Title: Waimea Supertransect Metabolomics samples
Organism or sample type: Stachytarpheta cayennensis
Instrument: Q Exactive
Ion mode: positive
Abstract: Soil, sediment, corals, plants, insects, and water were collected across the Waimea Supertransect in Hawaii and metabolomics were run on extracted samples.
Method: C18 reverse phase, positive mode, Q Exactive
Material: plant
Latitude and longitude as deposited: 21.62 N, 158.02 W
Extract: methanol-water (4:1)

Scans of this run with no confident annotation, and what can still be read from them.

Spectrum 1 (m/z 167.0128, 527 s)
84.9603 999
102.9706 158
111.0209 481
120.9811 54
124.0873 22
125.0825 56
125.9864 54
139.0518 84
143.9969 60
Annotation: Reads as calcium adduct ion (CaC5H7N2O2+).

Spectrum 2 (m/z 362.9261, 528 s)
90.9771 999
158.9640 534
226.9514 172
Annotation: Likely inorganic or metal-containing ion.

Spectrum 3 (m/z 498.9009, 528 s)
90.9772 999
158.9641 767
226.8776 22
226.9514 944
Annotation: Reads as salt cluster ion (C7H3O10F6Na6+).

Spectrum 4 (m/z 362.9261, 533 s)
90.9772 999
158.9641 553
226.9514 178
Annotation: Likely inorganic or metal-containing ion.

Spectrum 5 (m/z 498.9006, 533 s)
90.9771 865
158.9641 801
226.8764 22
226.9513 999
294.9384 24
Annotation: Reads as salt cluster ion (C7H3O10F6Na6+).

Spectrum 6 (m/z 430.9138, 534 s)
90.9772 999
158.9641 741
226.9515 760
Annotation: Reads as salt cluster ion (C6H6O12Na7+).

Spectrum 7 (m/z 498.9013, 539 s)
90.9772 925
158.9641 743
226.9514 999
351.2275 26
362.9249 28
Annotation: Reads as salt cluster ion (C7H3O10F6Na6+).

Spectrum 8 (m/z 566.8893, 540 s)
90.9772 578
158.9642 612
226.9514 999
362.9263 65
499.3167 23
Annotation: Likely inorganic or metal-containing ion.

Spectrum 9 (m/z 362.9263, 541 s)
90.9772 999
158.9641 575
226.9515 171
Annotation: Reads as salt cluster ion (C5H5O10Na6+).

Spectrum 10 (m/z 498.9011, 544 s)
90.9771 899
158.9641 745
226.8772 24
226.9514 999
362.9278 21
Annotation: Reads as salt cluster ion (C7H3O10F6Na6+).

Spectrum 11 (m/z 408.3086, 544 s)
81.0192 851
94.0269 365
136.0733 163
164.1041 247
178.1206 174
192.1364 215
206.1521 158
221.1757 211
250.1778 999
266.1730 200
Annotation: Tentative formulas, best first: C22H43NNaO4+, score 0.09.

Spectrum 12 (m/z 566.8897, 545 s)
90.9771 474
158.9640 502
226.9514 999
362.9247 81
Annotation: Likely inorganic or metal-containing ion.

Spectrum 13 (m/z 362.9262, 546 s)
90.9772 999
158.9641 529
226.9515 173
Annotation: Likely inorganic or metal-containing ion.

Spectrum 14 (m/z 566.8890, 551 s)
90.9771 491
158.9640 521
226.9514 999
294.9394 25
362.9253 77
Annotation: Likely inorganic or metal-containing ion.

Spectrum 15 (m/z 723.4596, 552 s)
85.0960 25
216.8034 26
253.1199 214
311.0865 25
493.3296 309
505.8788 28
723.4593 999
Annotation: Tentative formulas, best first: C40H68O9P+, score 0.21.
